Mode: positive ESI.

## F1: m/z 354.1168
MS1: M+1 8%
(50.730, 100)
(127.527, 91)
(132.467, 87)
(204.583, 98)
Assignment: The ion is C12H21KN5O5+. This ion alone may not settle the call. Some main peaks are unassigned, so the spectrum may be mixed. Eluted at 5.4 min. Energy setting: 50.

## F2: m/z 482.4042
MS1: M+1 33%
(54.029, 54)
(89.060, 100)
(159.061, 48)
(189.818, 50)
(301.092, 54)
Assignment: Best ion formula, uncertain: C25H56NO7+. This scan alone may not settle the call. Some main peaks are unassigned, so the spectrum may be mixed. Eluted at 5.4 min. Energy setting: 50.

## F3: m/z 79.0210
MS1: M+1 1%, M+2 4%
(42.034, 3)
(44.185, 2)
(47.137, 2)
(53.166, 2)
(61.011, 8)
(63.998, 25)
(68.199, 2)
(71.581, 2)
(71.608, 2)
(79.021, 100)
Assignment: [M+H]+ of C2H6OS, probably Dimethyl sulfoxide, C[S+](C)[O-]. Eluted at 5.4 min. Energy setting: 50.
Peak assignments: 79.021 C2H7OS+ precursor; 61.011 C2H5S+ loss of H2O
Chance of each structure for C2H6OS [M+H]+: Dimethyl sulfoxide, C[S+](C)[O-] (89%); other (11%)

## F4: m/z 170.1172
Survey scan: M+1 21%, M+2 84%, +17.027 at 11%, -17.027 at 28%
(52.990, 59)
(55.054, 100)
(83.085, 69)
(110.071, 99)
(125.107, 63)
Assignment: The ion is C9H16NO2+. Eluted at 5.4 min. Energy setting: 50.

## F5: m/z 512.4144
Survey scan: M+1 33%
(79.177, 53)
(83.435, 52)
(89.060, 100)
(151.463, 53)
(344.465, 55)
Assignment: Best ion formula, uncertain: C26H58NO8+. This scan alone may not settle the call. Some main peaks are unassigned, so the spectrum may be mixed. Eluted at 5.4 min. Energy setting: 50.

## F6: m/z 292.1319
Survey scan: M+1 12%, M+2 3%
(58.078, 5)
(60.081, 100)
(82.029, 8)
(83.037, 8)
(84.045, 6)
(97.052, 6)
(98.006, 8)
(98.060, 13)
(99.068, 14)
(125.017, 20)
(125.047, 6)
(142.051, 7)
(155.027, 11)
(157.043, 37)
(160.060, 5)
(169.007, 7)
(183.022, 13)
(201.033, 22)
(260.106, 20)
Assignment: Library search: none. Formula candidates: C11H22N3O4S+ 0.73. Top candidate: [M+H]+ of C11H21N3O4S. Under C11H22N3O4S+: fragments: 260.106 C10H18N3O3S+, 160.060 C6H10NO4+, 157.043 C6H9N2OS+, 155.027 C6H7N2OS+, 125.017 C5H5N2S+, 98.060 C5H8NO+, 98.006 C4H4NS+, 84.045 C4H6NO+, 82.029 C4H4NO+, 60.081 C3H10N+. Losses from the precursor: CH4O to 260.106. Eluted at 5.4 min. Energy setting: 50.

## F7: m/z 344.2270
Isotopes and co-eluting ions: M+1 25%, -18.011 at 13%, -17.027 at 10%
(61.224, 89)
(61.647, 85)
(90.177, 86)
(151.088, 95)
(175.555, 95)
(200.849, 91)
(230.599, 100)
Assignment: Best ion formula, uncertain: C14H34NO8+. This scan alone may not settle the call. Some main peaks are unassigned, so the spectrum may be mixed. Eluted at 5.4 min. Energy setting: 50.

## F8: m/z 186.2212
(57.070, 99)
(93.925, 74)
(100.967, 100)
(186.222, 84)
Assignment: Best ion formula, uncertain: C12H28N+. The spectrum may be mixed. Eluted at 5.4 min. Energy setting: 50.

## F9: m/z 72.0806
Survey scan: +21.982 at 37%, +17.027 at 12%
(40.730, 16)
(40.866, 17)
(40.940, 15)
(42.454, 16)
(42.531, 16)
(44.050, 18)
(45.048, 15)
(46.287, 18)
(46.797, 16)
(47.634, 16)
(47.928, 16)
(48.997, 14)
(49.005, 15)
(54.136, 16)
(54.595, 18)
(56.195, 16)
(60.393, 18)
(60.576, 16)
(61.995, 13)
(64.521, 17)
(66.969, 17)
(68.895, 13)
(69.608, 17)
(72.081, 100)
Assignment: Likely formula C4H9N ([M+H]+, ion C4H10N+). Some main peaks are unassigned, so the spectrum may be mixed. Eluted at 5.4 min. Energy setting: 50.

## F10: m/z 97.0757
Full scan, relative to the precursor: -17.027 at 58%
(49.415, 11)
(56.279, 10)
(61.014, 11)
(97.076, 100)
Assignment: The ion is C5H9N2+. This scan alone may not settle the call. Eluted at 5.4 min. Energy setting: 50.

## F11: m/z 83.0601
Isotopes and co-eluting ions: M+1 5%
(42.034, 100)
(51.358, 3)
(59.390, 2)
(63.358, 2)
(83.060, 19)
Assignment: The ion is C4H7N2+. This scan alone may not settle the call. Eluted at 5.4 min. Energy setting: 50.
Peak assignments: 83.060 C4H7N2+ precursor; 42.034 C2H4N+ loss of C2H3N

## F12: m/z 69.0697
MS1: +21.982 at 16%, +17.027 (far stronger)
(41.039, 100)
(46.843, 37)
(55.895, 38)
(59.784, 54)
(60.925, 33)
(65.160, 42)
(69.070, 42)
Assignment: The ion is C5H9+. May be an in-source fragment. Eluted at 5.4 min. Energy setting: 50.

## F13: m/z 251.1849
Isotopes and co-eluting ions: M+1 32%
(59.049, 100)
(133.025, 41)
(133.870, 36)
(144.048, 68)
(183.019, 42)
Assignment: Best ion formula, uncertain: C12H27O5+. This scan alone may not settle the call. Some main peaks are unassigned, so the spectrum may be mixed. Eluted at 5.4 min. Energy setting: 50.

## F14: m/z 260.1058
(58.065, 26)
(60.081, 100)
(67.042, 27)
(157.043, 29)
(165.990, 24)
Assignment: Best ion formula, uncertain: C10H18N3O3S+. The spectrum may be mixed. Eluted at 5.4 min. Energy setting: 50.
Peak assignments: 157.043 C6H9N2OS+; 60.081 C3H10N+; 58.065 C3H8N+
Chance of each structure for C10H17N3O3S [M+H]+: CS(=O)c1ncc(CC(C(=O)[O-])[N+](C)(C)C)[nH]1 (in silico) (10%); other (90%)

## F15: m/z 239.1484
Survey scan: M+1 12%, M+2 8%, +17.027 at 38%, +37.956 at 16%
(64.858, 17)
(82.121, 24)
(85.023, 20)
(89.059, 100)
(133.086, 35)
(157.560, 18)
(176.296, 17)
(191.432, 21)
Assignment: [M+H]+ of C10H22O6; best candidate, uncertain: pentaethylene glycol, OCCOCCOCCOCCOCCO. Eluted at 5.4 min. Energy setting: 50.
Peak assignments: 133.086 C6H13O3+; 89.059 C4H9O2+
Chance of each structure for C10H22O6 [M+H]+: pentaethylene glycol, OCCOCCOCCOCCOCCO (51%); other (49%)

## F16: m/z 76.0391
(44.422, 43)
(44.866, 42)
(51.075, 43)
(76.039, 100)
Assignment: Best ion formula, uncertain: C2H6NO2+. This scan alone may not settle the call. Some main peaks are unassigned, so the spectrum may be mixed. Eluted at 5.4 min. Energy setting: 50.

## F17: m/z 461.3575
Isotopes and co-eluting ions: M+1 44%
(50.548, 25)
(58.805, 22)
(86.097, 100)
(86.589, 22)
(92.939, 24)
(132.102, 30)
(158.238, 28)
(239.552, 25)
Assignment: Best ion formula, uncertain: C24H49N2O6+. Some main peaks are unassigned, so the spectrum may be mixed. Eluted at 5.4 min. Energy setting: 50.

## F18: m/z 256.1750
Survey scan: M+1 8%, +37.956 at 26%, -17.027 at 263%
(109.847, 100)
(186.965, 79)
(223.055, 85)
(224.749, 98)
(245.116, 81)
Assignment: The ion is C10H26NO6+. This ion alone may not settle the call. Some main peaks are unassigned, so the spectrum may be mixed. Eluted at 5.4 min. Energy setting: 50.

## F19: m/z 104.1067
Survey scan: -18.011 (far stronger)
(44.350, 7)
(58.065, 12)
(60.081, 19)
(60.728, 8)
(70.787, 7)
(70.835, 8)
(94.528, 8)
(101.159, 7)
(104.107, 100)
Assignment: Choline, C[N+](C)(C)CCO; C5H14NO, [M]+. No standard was run. Eluted at 5.4 min. Energy setting: 50.

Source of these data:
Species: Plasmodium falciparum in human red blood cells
Acquired on: Thermo Orbitrap Exploris 240
Time: 12 h
Dose: 41 µM
Health: infected
Strain: PfD7-GFP
Material: red blood cells
Sample: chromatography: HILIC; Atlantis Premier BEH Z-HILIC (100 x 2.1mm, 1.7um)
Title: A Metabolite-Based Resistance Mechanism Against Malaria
